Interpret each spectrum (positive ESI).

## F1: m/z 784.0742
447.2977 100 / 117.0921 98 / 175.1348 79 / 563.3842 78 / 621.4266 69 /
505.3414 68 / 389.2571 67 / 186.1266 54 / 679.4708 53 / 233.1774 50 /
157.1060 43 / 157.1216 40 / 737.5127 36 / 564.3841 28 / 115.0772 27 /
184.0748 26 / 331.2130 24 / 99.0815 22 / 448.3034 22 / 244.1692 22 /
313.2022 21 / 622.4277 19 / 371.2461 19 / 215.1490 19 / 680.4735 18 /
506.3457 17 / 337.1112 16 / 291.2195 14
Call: Small ions: 115.0772 C6H11O2+. RT = 9.6 min

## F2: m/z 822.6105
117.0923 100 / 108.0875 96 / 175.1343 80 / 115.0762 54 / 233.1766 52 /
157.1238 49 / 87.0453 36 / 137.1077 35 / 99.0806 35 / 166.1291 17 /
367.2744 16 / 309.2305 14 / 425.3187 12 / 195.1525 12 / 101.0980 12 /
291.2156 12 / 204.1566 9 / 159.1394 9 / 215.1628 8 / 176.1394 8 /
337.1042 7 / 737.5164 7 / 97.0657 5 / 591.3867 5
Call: Small ions: 101.0980 C6H13O+, 87.0453 C4H7O2+. RT = 10.1 min

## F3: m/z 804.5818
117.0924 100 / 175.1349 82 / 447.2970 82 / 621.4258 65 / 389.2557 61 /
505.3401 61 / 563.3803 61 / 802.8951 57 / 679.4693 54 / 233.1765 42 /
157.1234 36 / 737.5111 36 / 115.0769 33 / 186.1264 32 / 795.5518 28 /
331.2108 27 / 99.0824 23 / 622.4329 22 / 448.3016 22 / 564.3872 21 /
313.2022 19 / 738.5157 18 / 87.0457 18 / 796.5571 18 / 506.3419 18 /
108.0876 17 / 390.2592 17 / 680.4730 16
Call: Small ions: 99.0824 C6H11O+, 87.0457 C4H7O2+. RT = 9.8 min

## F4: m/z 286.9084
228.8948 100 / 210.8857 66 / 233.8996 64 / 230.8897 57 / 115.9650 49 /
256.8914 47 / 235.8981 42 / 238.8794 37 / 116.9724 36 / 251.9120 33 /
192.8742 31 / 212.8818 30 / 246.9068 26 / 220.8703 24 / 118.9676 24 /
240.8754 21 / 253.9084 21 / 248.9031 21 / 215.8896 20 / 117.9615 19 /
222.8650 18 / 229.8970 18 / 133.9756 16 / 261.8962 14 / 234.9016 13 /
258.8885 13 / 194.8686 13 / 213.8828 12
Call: Likely inorganic or metal-containing ion. RT = 10.4 min

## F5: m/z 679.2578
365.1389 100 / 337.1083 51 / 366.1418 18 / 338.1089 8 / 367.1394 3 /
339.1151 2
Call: Tentative formulas, best first: C33H43O15+, score 0.27; C40H39O10+, score 0.14. RT = 10.3 min

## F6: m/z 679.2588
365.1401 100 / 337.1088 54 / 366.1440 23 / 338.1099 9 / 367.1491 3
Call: Tentative formulas, best first: C33H43O15+, score 0.34. RT = 9.9 min

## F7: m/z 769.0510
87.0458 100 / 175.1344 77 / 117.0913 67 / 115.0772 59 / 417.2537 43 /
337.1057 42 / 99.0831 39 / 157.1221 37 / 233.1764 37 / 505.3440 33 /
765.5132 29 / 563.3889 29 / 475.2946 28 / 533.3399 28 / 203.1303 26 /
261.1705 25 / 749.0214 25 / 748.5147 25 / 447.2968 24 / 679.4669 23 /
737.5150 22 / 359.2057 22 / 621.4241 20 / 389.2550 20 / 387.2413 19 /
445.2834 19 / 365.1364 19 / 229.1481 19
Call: Small ions: 115.0772 C6H11O2+, 87.0458 C4H7O2+. RT = 9.7 min

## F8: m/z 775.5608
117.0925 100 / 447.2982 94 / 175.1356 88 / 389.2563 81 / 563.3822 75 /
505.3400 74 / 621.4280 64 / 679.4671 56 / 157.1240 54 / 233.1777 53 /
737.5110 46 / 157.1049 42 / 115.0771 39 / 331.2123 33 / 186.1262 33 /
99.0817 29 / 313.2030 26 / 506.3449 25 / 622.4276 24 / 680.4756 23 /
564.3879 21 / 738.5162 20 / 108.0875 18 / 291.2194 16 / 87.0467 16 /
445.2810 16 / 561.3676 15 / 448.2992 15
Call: Small ions: 115.0771 C6H11O2+. RT = 9.6 min

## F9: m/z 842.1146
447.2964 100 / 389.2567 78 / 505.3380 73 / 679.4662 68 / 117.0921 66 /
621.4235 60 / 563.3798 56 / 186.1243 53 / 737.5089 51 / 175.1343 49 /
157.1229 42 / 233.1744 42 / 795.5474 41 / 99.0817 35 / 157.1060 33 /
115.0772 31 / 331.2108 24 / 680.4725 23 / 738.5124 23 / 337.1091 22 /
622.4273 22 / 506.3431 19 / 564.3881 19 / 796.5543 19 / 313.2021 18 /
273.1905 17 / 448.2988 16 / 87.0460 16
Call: Small ions: 115.0772 C6H11O2+, 87.0460 C4H7O2+. RT = 10.1 min

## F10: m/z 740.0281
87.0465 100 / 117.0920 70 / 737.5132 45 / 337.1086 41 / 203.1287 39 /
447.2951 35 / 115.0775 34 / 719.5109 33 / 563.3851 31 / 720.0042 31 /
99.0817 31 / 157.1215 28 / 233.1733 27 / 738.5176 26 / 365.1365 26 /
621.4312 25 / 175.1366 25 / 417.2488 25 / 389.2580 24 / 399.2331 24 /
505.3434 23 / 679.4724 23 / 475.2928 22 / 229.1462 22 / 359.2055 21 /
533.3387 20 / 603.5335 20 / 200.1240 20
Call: Small ions: 115.0775 C6H11O2+. RT = 9.6 min

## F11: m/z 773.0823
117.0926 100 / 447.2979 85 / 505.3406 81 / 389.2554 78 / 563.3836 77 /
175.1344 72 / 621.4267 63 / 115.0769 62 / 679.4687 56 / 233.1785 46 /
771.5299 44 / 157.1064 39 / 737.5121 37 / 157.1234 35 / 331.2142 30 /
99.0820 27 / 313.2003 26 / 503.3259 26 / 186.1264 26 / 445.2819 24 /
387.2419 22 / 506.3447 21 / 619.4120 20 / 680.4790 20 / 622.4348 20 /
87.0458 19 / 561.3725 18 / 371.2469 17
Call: Small ions: 87.0458 C4H7O2+. RT = 9.7 min

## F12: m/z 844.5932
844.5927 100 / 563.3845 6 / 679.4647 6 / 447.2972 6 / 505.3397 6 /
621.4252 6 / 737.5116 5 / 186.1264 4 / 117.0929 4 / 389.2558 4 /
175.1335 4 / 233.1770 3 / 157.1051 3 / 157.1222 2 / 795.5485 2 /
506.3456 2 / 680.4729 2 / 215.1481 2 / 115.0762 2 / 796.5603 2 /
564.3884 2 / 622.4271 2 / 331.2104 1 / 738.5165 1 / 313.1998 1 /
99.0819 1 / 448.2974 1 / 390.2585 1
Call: Small ions: 117.0929 C6H13O2+. RT = 10.0 min

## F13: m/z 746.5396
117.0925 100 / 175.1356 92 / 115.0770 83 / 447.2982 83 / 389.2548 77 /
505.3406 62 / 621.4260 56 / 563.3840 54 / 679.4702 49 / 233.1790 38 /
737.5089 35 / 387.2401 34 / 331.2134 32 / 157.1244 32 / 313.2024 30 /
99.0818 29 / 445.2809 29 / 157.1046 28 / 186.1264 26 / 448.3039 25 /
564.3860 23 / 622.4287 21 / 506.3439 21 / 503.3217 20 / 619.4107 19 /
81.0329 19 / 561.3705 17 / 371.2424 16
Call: Tentative formulas, best first: C40H76NO11+, score 0.12. Small ions: 157.1244 C9H17O2+. RT = 9.5 min

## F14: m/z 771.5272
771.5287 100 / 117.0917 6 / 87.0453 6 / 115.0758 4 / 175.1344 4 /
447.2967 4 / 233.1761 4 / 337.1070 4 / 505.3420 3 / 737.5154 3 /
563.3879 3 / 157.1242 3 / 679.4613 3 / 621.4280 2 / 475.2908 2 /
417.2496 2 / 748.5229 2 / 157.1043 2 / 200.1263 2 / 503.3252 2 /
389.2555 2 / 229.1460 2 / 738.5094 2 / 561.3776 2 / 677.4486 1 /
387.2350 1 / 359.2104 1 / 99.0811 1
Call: Small ions: 157.1242 C9H17O2+, 87.0453 C4H7O2+. RT = 9.8 min

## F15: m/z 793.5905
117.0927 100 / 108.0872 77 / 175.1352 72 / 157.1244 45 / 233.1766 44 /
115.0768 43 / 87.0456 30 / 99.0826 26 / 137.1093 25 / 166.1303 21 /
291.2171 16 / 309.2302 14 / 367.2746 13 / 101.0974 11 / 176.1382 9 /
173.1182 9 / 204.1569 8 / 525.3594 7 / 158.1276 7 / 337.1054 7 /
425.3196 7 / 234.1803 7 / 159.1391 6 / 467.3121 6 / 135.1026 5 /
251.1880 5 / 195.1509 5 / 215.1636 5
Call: Small ions: 157.1244 C9H17O2+, 137.1093 C8H13N2+, 87.0456 C4H7O2+. RT = 9.8 min

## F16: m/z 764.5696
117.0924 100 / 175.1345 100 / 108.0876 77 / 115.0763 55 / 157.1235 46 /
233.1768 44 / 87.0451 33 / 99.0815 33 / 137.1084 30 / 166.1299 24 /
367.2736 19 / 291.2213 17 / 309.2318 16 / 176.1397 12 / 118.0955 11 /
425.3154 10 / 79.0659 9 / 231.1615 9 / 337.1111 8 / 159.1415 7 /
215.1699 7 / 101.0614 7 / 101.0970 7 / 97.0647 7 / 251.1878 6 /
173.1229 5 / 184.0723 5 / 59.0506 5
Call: Ion formula probably C44H79NO7P+. A better scan would help confirm this. RT = 9.6 min.
Peak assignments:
- 425.3154: C25H46O3P+
- 233.1768: C12H25O4+
- 231.1615: C12H23O4+
- 184.0723: C5H15NO4P+
- 175.1345: C9H19O3+
- 157.1235: C9H17O2+
- 117.0924: C6H13O2+
- 115.0763: C6H11O2+
- 101.0970: C6H13O+
- 101.0614: C5H9O2+
- 99.0815: C6H11O+
- 97.0647: C6H9O+
- 87.0451: C4H7O2+
- 59.0506: C3H7O+

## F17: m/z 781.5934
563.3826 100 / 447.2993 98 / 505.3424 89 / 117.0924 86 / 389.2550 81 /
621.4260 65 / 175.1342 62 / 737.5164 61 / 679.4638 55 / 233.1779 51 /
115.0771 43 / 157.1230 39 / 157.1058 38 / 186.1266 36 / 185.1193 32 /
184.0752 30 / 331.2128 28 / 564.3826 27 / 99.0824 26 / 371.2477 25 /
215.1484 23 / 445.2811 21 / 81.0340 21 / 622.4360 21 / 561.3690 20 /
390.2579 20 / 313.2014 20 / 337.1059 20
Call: Small ions: 99.0824 C6H11O+. RT = 9.7 min

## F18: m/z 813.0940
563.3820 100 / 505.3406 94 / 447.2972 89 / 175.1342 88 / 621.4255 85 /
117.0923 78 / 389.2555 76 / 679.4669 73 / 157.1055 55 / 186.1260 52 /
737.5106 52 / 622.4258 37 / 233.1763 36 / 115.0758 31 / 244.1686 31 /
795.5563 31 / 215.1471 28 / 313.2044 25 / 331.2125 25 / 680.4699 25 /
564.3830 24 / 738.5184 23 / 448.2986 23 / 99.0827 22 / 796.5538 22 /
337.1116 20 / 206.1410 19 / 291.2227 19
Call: Unknown. RT = 9.8 min

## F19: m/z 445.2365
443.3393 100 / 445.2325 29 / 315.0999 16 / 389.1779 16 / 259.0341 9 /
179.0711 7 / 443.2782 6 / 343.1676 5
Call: Ion formula probably C20H39NaO7P+. A better scan would help confirm this. Much of the strong signal is not assigned to this ion. RT = 9.9 min

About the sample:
Species: Homo sapiens
Acquired on: maXis
Preparation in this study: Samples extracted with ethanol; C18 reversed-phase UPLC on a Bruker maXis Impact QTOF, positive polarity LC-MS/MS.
Material: oral cavity swab
Method: C18 RP-UPLC maXis Impact positive mode
Clinical group: healthy late preterm infant
